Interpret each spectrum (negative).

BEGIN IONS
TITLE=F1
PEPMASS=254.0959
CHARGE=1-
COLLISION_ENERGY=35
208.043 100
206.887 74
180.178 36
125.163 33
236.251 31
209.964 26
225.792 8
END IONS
Best ion formula, uncertain: C9H17O8-. The selected precursor is its M+1 isotope peak. Elutes at 1165 s.

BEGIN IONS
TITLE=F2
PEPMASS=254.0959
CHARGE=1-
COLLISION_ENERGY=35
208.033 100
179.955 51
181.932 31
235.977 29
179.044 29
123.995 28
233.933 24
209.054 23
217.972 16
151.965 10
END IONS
Best ion formula, uncertain: C9H17O8-. The selected precursor is its M+1 isotope peak. Elutes at 1167 s.

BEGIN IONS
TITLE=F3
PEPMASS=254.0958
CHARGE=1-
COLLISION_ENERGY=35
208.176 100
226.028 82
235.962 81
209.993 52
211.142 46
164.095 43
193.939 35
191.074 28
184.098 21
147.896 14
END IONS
Best ion formula, uncertain: C9H17O8-. The selected precursor is its M+1 isotope peak. Elutes at 1170 s.

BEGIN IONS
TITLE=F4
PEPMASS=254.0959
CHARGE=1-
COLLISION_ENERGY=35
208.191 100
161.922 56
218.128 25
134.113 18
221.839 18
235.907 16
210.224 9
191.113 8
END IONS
Best ion formula, uncertain: C9H17O8-. The selected precursor is its M+1 isotope peak. Elutes at 1175 s.

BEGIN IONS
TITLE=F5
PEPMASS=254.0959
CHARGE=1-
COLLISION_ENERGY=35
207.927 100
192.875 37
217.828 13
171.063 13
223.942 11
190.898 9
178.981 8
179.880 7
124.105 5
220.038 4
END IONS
Best ion formula, uncertain: C9H17O8-. The selected precursor is its M+1 isotope peak. Elutes at 1178 s.

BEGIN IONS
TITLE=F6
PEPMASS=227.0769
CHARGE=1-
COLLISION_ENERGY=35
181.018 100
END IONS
Ion formula C7H15O8-; adduct and structure open. This ion alone may not settle the call. Much of the strong signal is not assigned to this ion. Elutes at 1190 s.

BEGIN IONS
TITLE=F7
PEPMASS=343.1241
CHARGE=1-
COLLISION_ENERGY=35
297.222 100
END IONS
Best ion formula, uncertain: C12H23O11-. A better scan would help confirm this. Much of the strong signal is not assigned to this ion. Elutes at 1190 s.

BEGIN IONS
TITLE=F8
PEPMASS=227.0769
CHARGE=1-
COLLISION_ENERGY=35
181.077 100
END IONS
Ion formula C7H15O8-; adduct and structure open. This ion alone may not settle the call. Much of the strong signal is not assigned to this ion. Elutes at 1192 s.

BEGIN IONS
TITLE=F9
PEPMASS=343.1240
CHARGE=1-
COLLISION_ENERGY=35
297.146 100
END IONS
Best ion formula, uncertain: C12H23O11-. A better scan would help confirm this. Much of the strong signal is not assigned to this ion. Elutes at 1193 s.

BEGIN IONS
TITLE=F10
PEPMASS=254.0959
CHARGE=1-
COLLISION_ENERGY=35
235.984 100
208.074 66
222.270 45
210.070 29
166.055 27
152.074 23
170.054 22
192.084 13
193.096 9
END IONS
Best ion formula, uncertain: C9H17O8-. The selected precursor is its M+1 isotope peak. Elutes at 1193 s.

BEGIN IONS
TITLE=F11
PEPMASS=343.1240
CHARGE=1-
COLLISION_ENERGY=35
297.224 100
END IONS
Best ion formula, uncertain: C12H23O11-. Much of the strong signal is not assigned to this ion. Elutes at 1194 s.

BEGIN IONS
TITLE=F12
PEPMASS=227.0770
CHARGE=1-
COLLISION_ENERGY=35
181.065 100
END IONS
Best ion formula, uncertain: C7H15O8-. Much of the strong signal is not assigned to this ion. The spectrum may be mixed. Elutes at 1195 s.

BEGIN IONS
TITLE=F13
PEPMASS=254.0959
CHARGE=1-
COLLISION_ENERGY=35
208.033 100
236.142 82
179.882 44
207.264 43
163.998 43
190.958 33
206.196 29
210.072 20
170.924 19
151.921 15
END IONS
Best ion formula, uncertain: C9H17O8-. The selected precursor is its M+1 isotope peak. Elutes at 1196 s.

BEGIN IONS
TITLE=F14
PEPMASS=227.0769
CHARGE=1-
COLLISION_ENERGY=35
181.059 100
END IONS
Ion formula C7H15O8-; adduct and structure open. This ion alone may not settle the call. Much of the strong signal is not assigned to this ion. Elutes at 1197 s.

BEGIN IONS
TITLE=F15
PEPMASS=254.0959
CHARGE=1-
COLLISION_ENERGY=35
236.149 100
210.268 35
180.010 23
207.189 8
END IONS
Best ion formula, uncertain: C9H17O8-. The selected precursor is its M+1 isotope peak. Elutes at 1198 s.

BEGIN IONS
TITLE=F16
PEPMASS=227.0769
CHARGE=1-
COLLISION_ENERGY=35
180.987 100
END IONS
Ion formula C7H15O8-; adduct and structure open. This ion alone may not settle the call. Much of the strong signal is not assigned to this ion. Elutes at 1199 s.

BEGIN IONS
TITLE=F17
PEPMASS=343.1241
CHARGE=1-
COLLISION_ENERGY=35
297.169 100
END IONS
Best ion formula, uncertain: C12H23O11-. A better scan would help confirm this. Much of the strong signal is not assigned to this ion. Elutes at 1200 s.

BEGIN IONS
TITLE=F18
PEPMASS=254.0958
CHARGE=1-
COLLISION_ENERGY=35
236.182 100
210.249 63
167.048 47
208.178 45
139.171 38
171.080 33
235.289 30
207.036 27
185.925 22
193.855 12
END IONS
Best ion formula, uncertain: C9H17O8-. The selected precursor is its M+1 isotope peak. Elutes at 1200 s.

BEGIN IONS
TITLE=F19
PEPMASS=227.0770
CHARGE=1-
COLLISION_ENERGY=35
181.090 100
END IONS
Ion formula C7H15O8-; adduct and structure open. This ion alone may not settle the call. Much of the strong signal is not assigned to this ion. Elutes at 1202 s.

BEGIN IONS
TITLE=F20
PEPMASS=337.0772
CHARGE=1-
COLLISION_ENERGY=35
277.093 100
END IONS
Tentatively ascorbyl glucoside, O=C1OC(C(O)CO)C(O)=C1OC1OC(CO)C(O)C(O)C1O or a related isomer (C12H18O11, [M-H]-). A better scan would help confirm this. Confidence 0.60. Elutes at 1207 s.
Candidates for C12H18O11 [M-H]-, with the chance of each: ascorbyl glucoside, O=C1OC(C(O)CO)C(O)=C1OC1OC(CO)C(O)C(O)C1O 60%; not listed 40%

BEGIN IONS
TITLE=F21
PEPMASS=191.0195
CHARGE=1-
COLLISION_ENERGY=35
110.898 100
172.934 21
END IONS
Ion formula C6H7O7-; adduct and structure open. A better scan would help confirm this. Much of the strong signal is not assigned to this ion. The spectrum may be mixed. Elutes at 1208 s.

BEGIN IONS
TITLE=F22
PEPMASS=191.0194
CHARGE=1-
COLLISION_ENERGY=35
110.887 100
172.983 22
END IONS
Ion formula C6H7O7-; adduct and structure open. A better scan would help confirm this. Much of the strong signal is not assigned to this ion. The spectrum may be mixed. Elutes at 1212 s.

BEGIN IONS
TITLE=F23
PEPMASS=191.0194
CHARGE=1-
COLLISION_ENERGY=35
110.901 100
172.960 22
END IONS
Ion formula C6H7O7-; adduct and structure open. A better scan would help confirm this. Much of the strong signal is not assigned to this ion. The spectrum may be mixed. Elutes at 1214 s.

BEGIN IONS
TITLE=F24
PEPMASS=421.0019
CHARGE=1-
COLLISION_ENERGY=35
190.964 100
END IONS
Likely inorganic or metal-containing ion. Confidence 0.65. Elutes at 1215 s.

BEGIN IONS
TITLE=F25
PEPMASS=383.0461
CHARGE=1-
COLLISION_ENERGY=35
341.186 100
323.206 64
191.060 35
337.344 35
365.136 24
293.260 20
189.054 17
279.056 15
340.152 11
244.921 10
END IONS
Best ion formula, uncertain: C12H15O14-. This ion alone may not settle the call. Much of the strong signal is not assigned to this ion. Elutes at 1215 s.

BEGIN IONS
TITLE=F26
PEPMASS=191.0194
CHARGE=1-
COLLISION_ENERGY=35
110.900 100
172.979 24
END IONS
Likely inorganic or metal-containing ion. Confidence 0.80. The spectrum may be mixed. Elutes at 1216 s.

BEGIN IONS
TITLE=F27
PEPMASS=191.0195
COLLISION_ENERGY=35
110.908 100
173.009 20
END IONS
C6H7O7-; most likely C6H8O7 as [M-H]-. No structure assigned. Much of the strong signal is not assigned to this ion. The spectrum may be mixed. Elutes at 1218 s.

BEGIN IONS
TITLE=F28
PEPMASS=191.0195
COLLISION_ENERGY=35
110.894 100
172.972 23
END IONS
Ion formula C6H7O7-; adduct and structure open. A better scan would help confirm this. Much of the strong signal is not assigned to this ion. The spectrum may be mixed. Elutes at 1220 s.

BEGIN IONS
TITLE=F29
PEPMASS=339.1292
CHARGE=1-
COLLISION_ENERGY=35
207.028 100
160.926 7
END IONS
Ion formula C13H23O10-; adduct and structure open. A better scan would help confirm this. Much of the strong signal is not assigned to this ion. Elutes at 1221 s.

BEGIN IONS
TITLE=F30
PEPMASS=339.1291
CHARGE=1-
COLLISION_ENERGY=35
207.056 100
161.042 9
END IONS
Ion formula C13H23O10-; adduct and structure open. A better scan would help confirm this. Much of the strong signal is not assigned to this ion. Elutes at 1222 s.

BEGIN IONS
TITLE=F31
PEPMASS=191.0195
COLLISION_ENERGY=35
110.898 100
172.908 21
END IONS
Ion formula C6H7O7-; adduct and structure open. A better scan would help confirm this. Much of the strong signal is not assigned to this ion. The spectrum may be mixed. Elutes at 1223 s.

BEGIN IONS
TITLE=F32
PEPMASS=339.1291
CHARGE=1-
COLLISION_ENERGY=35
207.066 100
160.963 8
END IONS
C13H23O10-; most likely C13H24O10 as [M-H]-. No structure assigned. A better scan would help confirm this. Confidence 0.81. Elutes at 1224 s.

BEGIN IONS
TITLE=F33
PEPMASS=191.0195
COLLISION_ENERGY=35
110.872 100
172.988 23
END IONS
Best ion formula, uncertain: C6H7O7-. Much of the strong signal is not assigned to this ion. The spectrum may be mixed. Elutes at 1225 s.

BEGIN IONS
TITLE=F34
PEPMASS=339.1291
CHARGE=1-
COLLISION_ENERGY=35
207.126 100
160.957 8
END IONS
Ion formula C13H23O10-; adduct and structure open. A better scan would help confirm this. Much of the strong signal is not assigned to this ion. Elutes at 1226 s.

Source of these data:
Listed for the study as a whole: Petroselinum crispum, blank sample
Acquired on: LTQ-FT (Thermo Fisher Scientific)
Sample: tissue: shoot; treatment: cultivation shelf grown; organism: Petroselinum crispum; cultivar: Paramount
Project: LC-MS analysis of parsley
Repository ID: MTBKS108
